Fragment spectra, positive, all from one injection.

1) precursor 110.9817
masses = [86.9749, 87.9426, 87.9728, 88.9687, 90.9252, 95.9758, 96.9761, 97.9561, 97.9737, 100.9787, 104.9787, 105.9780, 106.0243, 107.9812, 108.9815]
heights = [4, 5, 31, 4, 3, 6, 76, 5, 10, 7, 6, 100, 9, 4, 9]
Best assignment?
Reads as inorganic or metal-containing ion. RT 5.4 min.

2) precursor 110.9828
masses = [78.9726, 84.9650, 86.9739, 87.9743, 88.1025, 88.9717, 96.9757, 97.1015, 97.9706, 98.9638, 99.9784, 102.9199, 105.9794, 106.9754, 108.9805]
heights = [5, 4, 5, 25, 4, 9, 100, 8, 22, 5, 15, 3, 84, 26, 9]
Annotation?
Reads as inorganic or metal-containing ion. RT 5.4 min.

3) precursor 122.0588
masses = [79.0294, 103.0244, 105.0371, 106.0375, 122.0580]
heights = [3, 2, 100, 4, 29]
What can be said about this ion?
Best ion formula, uncertain: C7H8NO+. A better scan would help confirm this. Much of the strong signal is not assigned to this ion. RT 5.8 min.

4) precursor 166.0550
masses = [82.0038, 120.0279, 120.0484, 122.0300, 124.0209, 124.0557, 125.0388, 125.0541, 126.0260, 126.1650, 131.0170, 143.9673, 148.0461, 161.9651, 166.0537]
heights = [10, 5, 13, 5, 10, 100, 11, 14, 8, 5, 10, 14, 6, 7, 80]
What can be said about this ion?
Neutral losses: H2O + NH3 to 131.0170, CH2O2 to 120.0484. Formula: undetermined. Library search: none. RT 6.3 min.

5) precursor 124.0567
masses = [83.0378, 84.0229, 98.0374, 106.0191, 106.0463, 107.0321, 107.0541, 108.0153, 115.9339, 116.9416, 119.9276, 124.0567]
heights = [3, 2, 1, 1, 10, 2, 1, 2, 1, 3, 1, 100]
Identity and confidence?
Neutral losses: H2O to 106.0463. By mass alone: 107.0321 C3H7O4+. Formula: undetermined. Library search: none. RT 6.6 min.

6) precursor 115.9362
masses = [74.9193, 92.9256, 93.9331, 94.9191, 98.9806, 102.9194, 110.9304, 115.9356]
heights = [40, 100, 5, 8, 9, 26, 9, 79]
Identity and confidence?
Reads as inorganic or metal-containing ion. RT 6.6 min.

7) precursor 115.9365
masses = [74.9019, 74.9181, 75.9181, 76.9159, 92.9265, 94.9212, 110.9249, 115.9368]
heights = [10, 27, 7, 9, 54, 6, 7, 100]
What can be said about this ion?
Reads as inorganic or metal-containing ion. A better scan would help confirm this. RT 6.6 min.

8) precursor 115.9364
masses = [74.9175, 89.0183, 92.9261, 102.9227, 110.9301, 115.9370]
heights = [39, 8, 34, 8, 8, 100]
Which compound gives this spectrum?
Reads as inorganic or metal-containing ion. RT 6.7 min.

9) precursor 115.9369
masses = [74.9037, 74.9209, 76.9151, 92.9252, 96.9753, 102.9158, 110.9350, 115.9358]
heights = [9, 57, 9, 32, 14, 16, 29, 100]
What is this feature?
Reads as inorganic or metal-containing ion. RT 6.7 min.

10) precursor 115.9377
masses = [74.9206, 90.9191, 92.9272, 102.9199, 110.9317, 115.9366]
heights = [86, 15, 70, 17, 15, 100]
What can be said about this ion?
Reads as inorganic or metal-containing ion. RT 6.8 min.

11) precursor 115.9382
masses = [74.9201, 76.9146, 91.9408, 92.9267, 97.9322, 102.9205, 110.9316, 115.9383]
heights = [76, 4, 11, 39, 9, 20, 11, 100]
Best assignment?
Reads as inorganic or metal-containing ion. RT 6.9 min.

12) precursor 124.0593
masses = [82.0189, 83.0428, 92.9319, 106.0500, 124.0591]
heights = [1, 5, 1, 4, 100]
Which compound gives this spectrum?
Best ion formula, uncertain: C3H10NO4+. A better scan would help confirm this. RT 6.9 min.

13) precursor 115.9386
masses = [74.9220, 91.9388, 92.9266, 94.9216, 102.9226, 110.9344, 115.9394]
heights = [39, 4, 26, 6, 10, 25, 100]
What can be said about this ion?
Reads as inorganic or metal-containing ion. RT 7.0 min.

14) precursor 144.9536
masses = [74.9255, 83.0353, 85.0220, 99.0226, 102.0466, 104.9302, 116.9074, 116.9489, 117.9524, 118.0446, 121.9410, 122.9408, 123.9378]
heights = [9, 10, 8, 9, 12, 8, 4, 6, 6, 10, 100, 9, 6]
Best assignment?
Reads as inorganic or metal-containing ion. RT 7.3 min.

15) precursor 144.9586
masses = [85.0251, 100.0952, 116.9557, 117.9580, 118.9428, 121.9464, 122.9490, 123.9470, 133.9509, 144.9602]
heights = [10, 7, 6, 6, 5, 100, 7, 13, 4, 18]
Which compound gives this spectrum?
Reads as inorganic or metal-containing ion. RT 7.8 min.

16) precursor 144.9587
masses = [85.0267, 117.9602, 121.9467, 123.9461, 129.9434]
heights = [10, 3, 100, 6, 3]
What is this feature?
Reads as inorganic or metal-containing ion. A better scan would help confirm this. RT 7.8 min.

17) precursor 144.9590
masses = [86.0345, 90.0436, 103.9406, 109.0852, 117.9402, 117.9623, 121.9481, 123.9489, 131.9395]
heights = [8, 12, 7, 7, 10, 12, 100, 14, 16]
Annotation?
Reads as inorganic or metal-containing ion. RT 7.8 min.

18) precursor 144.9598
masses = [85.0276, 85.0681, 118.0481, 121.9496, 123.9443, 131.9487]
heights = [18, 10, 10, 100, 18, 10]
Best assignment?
Reads as inorganic or metal-containing ion. RT 7.9 min.

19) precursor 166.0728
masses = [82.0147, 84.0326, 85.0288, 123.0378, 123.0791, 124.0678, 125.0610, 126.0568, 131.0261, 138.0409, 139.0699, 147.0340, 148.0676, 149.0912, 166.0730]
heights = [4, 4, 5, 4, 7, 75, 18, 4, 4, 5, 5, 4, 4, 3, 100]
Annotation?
Formula: undetermined. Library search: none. RT 7.9 min.

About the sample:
Species named by the depositors: Escherichia coli
MS platform: maXis 4G
Sample metadata: medium: tryptic soy broth; extract: solid-phase extraction, methanol eluate; material: culture supernatant
Project: AMG Bloom Attack
